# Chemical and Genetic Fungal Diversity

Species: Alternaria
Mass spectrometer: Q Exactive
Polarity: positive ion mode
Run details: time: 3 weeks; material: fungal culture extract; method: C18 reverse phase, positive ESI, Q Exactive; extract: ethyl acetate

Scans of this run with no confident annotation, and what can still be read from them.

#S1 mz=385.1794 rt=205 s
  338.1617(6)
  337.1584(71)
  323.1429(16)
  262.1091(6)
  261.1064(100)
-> Ion formula probably C13H26N6NaO6+. (p = 0.67).
Assigned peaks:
- 337.1584 = C12H22N6NaO4+
- 323.1429 = C11H20N6NaO4+
Structure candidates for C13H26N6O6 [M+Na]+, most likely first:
- 0.32 COCN(COC)c1nc(N(CO)CO)nc(N(COC)COC)n1
- 0.12 COCN(CO)c1nc(N(CO)COC)nc(N(COC)COC)n1
- 0.56 other

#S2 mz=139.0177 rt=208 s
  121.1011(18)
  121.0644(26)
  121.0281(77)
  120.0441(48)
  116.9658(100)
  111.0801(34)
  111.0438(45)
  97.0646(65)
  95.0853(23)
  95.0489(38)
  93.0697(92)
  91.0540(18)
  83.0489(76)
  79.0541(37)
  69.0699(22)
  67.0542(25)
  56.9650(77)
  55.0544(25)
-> By mass alone: 55.0544 C4H7+.

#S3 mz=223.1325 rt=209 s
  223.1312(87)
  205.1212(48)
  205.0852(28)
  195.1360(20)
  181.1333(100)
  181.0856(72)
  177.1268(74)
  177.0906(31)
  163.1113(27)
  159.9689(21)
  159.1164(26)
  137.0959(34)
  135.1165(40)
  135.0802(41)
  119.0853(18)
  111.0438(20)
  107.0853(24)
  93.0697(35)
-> Ion formula C13H19O3+; adduct and structure open. (p = 0.99).
Assigned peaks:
- 223.1312 = C13H19O3+ (precursor)
- 205.1212 = C13H17O2+
- 181.0856 = C10H13O3+
- 177.1268 = C12H17O+
- 177.0906 = C11H13O2+
- 163.1113 = C11H15O+
- 159.1164 = C12H15+
- 137.0959 = C9H13O+
- 135.1165 = C10H15+
- 135.0802 = C9H11O+
- 119.0853 = C9H11+
- 111.0438 = C6H7O2+
- 107.0853 = C8H11+
- 93.0697 = C7H9+
